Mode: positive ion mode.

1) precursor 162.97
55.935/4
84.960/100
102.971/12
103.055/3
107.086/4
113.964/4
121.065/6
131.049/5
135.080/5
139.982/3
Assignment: Likely inorganic or metal-containing ion. (p = 0.80). Elutes at 1.9 min.

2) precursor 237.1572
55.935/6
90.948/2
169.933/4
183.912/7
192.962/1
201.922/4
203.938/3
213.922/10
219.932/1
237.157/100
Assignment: Likely inorganic or metal-containing ion. (p = 0.80). Elutes at 1.9 min.

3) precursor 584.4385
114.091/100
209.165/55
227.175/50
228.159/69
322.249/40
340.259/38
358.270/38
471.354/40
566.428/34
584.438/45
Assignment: Small ions: 114.091 C6H12NO+. Elutes at 1.9 min.

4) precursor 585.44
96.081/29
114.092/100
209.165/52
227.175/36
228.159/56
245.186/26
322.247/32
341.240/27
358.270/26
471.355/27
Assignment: [M+H]+ of C30H57N5O6; best candidate, uncertain: NCCCCCC(=O)NCCCCCC(=O)NCCCCCC(=O)NCCCCCC(=O)NCCCCCC(=O)O. The selected precursor is its M+1 isotope peak. (p = 0.58). Elutes at 1.9 min.

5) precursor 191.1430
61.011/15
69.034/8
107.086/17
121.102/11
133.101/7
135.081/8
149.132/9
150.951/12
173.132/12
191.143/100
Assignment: Small ions: 149.132 C11H17+, 135.081 C9H11O+, 107.086 C8H11+, 69.034 C4H5O+. Elutes at 1.9 min.

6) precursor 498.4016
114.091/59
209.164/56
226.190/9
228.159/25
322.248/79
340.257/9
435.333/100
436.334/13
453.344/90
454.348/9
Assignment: Small ions: 114.091 C6H12NO+. Elutes at 1.9 min.

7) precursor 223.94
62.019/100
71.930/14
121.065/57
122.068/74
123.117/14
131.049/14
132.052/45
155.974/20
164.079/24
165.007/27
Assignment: Likely inorganic or metal-containing ion. A better scan would help confirm this. (p = 0.78). Elutes at 1.9 min.

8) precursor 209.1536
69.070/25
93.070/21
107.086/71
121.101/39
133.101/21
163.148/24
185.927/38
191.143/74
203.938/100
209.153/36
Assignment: Small ions: 163.148 C12H19+, 107.086 C8H11+, 93.070 C7H9+, 69.070 C5H9+. Elutes at 1.9 min.

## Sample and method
Species: Euphorbiaceae
Instrument: Q-Exactive Plus
Preparation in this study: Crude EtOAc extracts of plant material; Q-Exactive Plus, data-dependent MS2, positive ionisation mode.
Material: plant crude extract
Extract: ethyl acetate
Method: Q-Exactive Plus, ddMS2, positive mode
Setting: New Caledonia
Title: New Caledonian Euphorbiaceae part1
